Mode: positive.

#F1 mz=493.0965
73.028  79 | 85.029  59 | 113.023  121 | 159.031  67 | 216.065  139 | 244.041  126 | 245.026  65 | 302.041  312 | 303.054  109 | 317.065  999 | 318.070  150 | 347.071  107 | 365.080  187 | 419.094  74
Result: Likely COc1cc(-c2oc3cc(O)cc(O)c3c(=O)c2OC2OC(C(=O)O)C(O)C(O)C2O)ccc1O or a close isomer (C22H20O13, [M+H]+). (p = 0.86). tR 8.1 min.
Peak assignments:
- 73.028 C3H5O2+
- 85.029 C4H5O2+
- 113.023 C5H5O3+
- 302.041 C15H10O7+•
- 317.065 C16H13O7+
- 419.094 C20H19O10+
Possible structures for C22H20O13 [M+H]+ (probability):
- COc1cc(-c2oc3cc(O)cc(O)c3c(=O)c2OC2OC(C(=O)O)C(O)C(O)C2O)ccc1O 0.45
- COc1cc(-c2oc3cc(O)cc(O)c3c(=O)c2OC(=O)C(O)C(O)C(O)C(O)C=O)ccc1O 0.06
- other 0.49

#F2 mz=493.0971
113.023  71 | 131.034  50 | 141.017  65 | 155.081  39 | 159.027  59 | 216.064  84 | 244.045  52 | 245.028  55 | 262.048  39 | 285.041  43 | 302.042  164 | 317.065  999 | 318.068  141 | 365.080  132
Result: Likely COc1cc(-c2oc3cc(O)cc(O)c3c(=O)c2OC2OC(C(=O)O)C(O)C(O)C2O)ccc1O or a close isomer (C22H20O13, [M+H]+). Class: Flavonoids. (p = 0.87). tR 8.1 min.
Peak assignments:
- 113.023 C5H5O3+
- 131.034 C5H7O4+
- 141.017 C6H5O4+
- 245.028 C9H9O8+
- 302.042 C15H10O7+•
- 317.065 C16H13O7+
Possible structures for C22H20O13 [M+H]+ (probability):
- COc1cc(-c2oc3cc(O)cc(O)c3c(=O)c2OC2OC(C(=O)O)C(O)C(O)C2O)ccc1O 0.45
- COc1cc(-c2oc3cc(O)cc(O)c3c(=O)c2OC(=O)C(O)C(O)C(O)C(O)C=O)ccc1O 0.06
- other 0.49

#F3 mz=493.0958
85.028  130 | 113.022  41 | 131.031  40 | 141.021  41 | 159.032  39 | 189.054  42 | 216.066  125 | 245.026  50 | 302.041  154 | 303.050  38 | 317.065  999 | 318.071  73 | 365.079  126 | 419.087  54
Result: Likely COc1cc(-c2oc3cc(O)cc(O)c3c(=O)c2OC2OC(C(=O)O)C(O)C(O)C2O)ccc1O or a close isomer (C22H20O13, [M+H]+). Class: Flavonoids. (p = 0.88). tR 8.1 min.
Peak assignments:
- 85.028 C4H5O2+
- 189.054 C11H9O3+
- 302.041 C15H10O7+•
- 317.065 C16H13O7+
Possible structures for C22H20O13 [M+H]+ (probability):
- COc1cc(-c2oc3cc(O)cc(O)c3c(=O)c2OC2OC(C(=O)O)C(O)C(O)C2O)ccc1O 0.46
- COc1cc(-c2oc3cc(O)cc(O)c3c(=O)c2OC(=O)C(O)C(O)C(O)C(O)C=O)ccc1O 0.06
- other 0.48

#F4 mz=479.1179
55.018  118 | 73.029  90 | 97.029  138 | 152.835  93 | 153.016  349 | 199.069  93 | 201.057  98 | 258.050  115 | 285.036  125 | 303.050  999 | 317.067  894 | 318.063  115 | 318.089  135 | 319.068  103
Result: Composition C22H23O12+; not identified further. tR 8.1 min.

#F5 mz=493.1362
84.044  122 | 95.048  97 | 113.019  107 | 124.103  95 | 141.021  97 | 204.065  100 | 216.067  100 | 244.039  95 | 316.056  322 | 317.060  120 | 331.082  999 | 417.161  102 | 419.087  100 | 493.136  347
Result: Small ions: 84.044 C4H6NO+. No formula scored well. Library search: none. tR 8.6 min.

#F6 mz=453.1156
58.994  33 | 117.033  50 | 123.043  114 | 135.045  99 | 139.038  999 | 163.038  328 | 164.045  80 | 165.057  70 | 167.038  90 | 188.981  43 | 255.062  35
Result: Ion C24H21O9+, likely [M+H]+ of C24H20O9; structure open. Class: Flavonoids. (p = 0.85). tR 8.7 min.
Peak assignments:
- 117.033 C8H5O+
- 123.043 C7H7O2+
- 139.038 C7H7O3+
- 163.038 C9H7O3+
Possible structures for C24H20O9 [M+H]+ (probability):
- O=C(C=Cc1ccc(O)c(O)c1)OC1Cc2c(O)cc(O)cc2OC1c1ccc(O)c(O)c1 0.51
- Cinchonain-Ib, O=C1CC(c2ccc(O)c(O)c2)c2c(cc(O)c3c2OC(c2ccc(O)c(O)c2)C(O)C3)O1 0.03
- other 0.46

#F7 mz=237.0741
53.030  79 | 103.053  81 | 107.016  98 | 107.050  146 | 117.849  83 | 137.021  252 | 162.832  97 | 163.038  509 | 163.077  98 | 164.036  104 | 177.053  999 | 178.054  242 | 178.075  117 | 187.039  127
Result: Ion formula probably C12H13O5+. (p = 0.85). tR 8.8 min.
Peak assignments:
- 103.053 C8H7+
- 163.038 C9H7O3+
- 177.053 C10H9O3+
- 187.039 C11H7O3+

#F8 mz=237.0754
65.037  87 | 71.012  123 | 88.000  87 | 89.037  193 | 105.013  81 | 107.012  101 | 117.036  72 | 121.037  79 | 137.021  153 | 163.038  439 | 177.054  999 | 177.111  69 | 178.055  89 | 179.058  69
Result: Ion formula probably C12H13O5+. This scan alone may not settle the call. (p = 0.84). tR 8.8 min.
Peak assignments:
- 71.012 C3H3O2+
- 89.037 C7H5+
- 163.038 C9H7O3+
- 177.054 C10H9O3+

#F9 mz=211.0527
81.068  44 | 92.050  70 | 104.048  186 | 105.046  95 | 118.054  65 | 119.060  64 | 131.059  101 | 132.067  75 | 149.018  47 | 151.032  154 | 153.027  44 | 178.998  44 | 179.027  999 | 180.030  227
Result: Ion C9H11N2O2S+, likely [M+H]+ of C9H10N2O2S; structure open. This scan alone may not settle the call. (p = 0.85). tR 8.8 min.
Peak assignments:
- 104.048 C7H6N+
- 119.060 C7H7N2+
- 151.032 C7H7N2S+
- 179.027 C8H7N2OS+

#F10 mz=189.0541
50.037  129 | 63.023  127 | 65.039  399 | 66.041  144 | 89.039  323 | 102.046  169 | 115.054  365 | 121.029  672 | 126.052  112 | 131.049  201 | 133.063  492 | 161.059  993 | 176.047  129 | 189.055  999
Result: [M+H]+ of C11H8O3; a weak lead is Plumbagin, CC1=CC(=O)c2c(O)cccc2C1=O or something close to it. (p = 0.50). tR 9.0 min.
Peak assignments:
- 63.023 C5H3+
- 65.039 C5H5+
- 102.046 C8H6+•
- 115.054 C9H7+
- 121.029 C7H5O2+
- 131.049 C9H7O+
- 161.059 C10H9O2+
- 176.047 C10H8O3+•
- 189.055 C11H9O3+ (precursor)
Possible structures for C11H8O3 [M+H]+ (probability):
- Plumbagin, CC1=CC(=O)c2c(O)cccc2C1=O 0.31
- Isoplumbagin, CC1=CC(=O)c2cccc(O)c2C1=O 0.07
- other 0.62

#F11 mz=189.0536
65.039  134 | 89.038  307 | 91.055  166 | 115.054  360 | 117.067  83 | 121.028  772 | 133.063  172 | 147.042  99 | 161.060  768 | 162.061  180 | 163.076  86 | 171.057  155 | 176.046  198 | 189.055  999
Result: Likely Plumbagin, CC1=CC(=O)c2c(O)cccc2C1=O or a close isomer (C11H8O3, [M+H]+). Class: Naphthalenes. (p = 0.73). tR 9.0 min.
Peak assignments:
- 65.039 C5H5+
- 89.038 C7H5+
- 91.055 C7H7+
- 115.054 C9H7+
- 121.028 C7H5O2+
- 161.060 C10H9O2+
- 176.046 C10H8O3+•
- 189.055 C11H9O3+ (precursor)
Possible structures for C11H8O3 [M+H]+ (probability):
- Plumbagin, CC1=CC(=O)c2c(O)cccc2C1=O 0.28
- Isoplumbagin, CC1=CC(=O)c2cccc(O)c2C1=O 0.07
- other 0.65

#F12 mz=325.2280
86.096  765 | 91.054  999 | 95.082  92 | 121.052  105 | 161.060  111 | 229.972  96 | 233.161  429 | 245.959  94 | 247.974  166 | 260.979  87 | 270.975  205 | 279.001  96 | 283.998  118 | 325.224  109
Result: Composition C21H29N2O+; not identified further. This scan alone may not settle the call. (p = 0.97). tR 9.1 min.
Peak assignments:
- 86.096 C5H12N+
- 91.054 C7H7+
- 121.052 C7H7NO+•
- 325.224 C21H29N2O+ (precursor)

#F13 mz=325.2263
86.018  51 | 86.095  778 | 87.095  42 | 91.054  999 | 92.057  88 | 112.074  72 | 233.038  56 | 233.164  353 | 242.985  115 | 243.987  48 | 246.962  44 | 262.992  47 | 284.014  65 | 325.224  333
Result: Composition C21H29N2O+; not identified further. This scan alone may not settle the call. (p = 0.98). tR 9.1 min.
Peak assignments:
- 86.095 C5H12N+
- 91.054 C7H7+
- 233.164 C14H21N2O+
- 325.224 C21H29N2O+ (precursor)

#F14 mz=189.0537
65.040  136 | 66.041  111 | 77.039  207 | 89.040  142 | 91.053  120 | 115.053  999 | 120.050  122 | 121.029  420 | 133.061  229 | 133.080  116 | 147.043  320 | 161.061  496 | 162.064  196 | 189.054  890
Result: Tentatively Plumbagin, CC1=CC(=O)c2c(O)cccc2C1=O (C11H8O3, [M+H]+). Class: Naphthalenes. This scan alone may not settle the call. (p = 0.55). tR 9.3 min.
Peak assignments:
- 77.039 C6H5+
- 91.053 C7H7+
- 115.053 C9H7+
- 121.029 C7H5O2+
- 147.043 C9H7O2+
- 189.054 C11H9O3+ (precursor)
Possible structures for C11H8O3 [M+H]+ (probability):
- Plumbagin, CC1=CC(=O)c2c(O)cccc2C1=O 0.55
- Isoplumbagin, CC1=CC(=O)c2cccc(O)c2C1=O 0.06
- other 0.39

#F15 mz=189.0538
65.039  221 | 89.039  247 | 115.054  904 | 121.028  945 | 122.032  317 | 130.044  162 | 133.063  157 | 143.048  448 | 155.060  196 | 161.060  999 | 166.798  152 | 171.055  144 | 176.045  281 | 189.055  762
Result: Composition C11H9O3+; not identified further. Class: Naphthalenes. This scan alone may not settle the call. (p = 0.98). tR 9.3 min.
Peak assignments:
- 89.039 C7H5+
- 115.054 C9H7+
- 121.028 C7H5O2+
- 143.048 C10H7O+
- 176.045 C10H8O3+•
- 189.055 C11H9O3+ (precursor)

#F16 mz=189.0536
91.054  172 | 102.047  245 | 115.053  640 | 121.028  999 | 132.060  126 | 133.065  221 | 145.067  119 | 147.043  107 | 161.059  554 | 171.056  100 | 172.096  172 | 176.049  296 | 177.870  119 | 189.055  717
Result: Tentatively Plumbagin, CC1=CC(=O)c2c(O)cccc2C1=O (C11H8O3, [M+H]+). Class: Naphthalenes. This scan alone may not settle the call. (p = 0.55). tR 9.3 min.
Peak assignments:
- 91.054 C7H7+
- 115.053 C9H7+
- 121.028 C7H5O2+
- 133.065 C9H9O+
- 161.059 C10H9O2+
- 189.055 C11H9O3+ (precursor)
Possible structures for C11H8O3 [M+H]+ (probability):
- Plumbagin, CC1=CC(=O)c2c(O)cccc2C1=O 0.55
- Isoplumbagin, CC1=CC(=O)c2cccc(O)c2C1=O 0.06
- other 0.39

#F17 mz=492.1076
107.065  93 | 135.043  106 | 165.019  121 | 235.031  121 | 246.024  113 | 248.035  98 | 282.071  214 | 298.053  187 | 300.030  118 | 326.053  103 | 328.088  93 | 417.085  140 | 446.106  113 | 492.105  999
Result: Tentative formulas, best first: C18H26N3O9S2+, score 0.17. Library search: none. tR 9.4 min.

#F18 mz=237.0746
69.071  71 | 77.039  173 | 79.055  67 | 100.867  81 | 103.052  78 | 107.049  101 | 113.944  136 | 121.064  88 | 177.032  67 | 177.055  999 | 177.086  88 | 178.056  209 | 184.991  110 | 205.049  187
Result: Ion C12H13O5+, likely [M+H]+ of C12H12O5; structure open. This scan alone may not settle the call. (p = 0.91). tR 9.6 min.
Peak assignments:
- 77.039 C6H5+
- 107.049 C7H7O+
- 121.064 C8H9O+
- 177.055 C10H9O3+
- 205.049 C11H9O4+

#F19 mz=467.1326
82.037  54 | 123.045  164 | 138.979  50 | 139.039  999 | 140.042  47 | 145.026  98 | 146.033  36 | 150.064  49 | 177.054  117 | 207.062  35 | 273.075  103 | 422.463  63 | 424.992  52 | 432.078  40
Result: Ion formula probably C25H23O9+. This scan alone may not settle the call. (p = 0.79). tR 9.8 min.
Peak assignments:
- 123.045 C7H7O2+
- 139.039 C7H7O3+
- 177.054 C10H9O3+
- 273.075 C15H13O5+

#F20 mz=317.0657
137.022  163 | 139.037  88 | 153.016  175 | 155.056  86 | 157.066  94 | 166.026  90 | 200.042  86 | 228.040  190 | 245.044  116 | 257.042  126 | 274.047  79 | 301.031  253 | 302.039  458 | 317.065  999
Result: Composition C16H13O7+; not identified further. tR 10.4 min.

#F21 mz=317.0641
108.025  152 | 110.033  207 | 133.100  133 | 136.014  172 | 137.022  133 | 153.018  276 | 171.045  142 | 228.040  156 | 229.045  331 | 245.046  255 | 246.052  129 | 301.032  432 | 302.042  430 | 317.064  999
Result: Composition C16H13O7+; not identified further. tR 10.4 min.

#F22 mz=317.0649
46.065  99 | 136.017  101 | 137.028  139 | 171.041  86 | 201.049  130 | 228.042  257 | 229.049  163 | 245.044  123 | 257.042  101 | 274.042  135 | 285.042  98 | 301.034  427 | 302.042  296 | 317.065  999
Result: Composition C16H13O7+; not identified further. tR 10.5 min.

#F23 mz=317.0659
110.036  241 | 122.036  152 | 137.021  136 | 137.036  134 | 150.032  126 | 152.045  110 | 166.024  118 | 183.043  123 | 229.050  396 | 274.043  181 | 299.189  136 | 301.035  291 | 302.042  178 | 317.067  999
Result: Small ions: 166.024 C6H4N3O3+, 152.045 C6H6N3O2+. No formula scored well. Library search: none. tR 10.5 min.

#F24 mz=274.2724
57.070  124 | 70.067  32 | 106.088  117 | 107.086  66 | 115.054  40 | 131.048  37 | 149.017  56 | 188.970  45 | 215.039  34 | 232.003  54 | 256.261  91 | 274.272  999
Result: Composition C16H36NO2+; not identified further. tR 12.1 min.

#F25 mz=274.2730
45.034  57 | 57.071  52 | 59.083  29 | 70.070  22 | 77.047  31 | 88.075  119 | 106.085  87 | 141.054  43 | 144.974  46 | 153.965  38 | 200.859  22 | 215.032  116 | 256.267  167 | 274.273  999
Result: Composition C16H36NO2+; not identified further. tR 12.1 min.

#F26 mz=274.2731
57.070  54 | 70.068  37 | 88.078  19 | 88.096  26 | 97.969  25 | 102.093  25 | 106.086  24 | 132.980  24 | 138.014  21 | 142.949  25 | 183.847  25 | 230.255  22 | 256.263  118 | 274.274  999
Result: [M+H]+ of C16H35NO2; a weak lead is Lauryldiethanolamine, CCCCCCCCCCCCN(CCO)CCO or something close to it. tR 12.2 min.

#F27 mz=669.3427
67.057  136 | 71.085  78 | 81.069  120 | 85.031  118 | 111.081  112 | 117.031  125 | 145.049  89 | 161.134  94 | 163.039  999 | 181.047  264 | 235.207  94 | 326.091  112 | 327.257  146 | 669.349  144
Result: Small ions: 111.081 C7H11O+, 81.069 C6H9+, 71.085 C5H11+. No formula scored well. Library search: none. tR 12.5 min.

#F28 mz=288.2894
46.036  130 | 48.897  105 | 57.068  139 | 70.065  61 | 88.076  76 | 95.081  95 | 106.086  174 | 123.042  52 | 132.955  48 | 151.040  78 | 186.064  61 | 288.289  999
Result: Ion formula probably C17H38NO2+. tR 12.8 min.

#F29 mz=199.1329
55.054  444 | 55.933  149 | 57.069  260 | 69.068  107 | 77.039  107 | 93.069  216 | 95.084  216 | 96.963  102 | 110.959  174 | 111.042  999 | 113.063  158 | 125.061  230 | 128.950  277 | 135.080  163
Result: Composition C11H19O3+; not identified further. This scan alone may not settle the call. Some main peaks are unassigned, so the spectrum may be mixed. tR 13.0 min.

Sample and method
Organism or sample type: Nepenthes x ventrata
MS platform: Bruker Daltonics maXis series
This injection: material: pitcher tissue; extract: polar (methanol buffer); time: 72 h; method: concentrated injection, positive mode; treatment: untreated (no prey)
Dataset: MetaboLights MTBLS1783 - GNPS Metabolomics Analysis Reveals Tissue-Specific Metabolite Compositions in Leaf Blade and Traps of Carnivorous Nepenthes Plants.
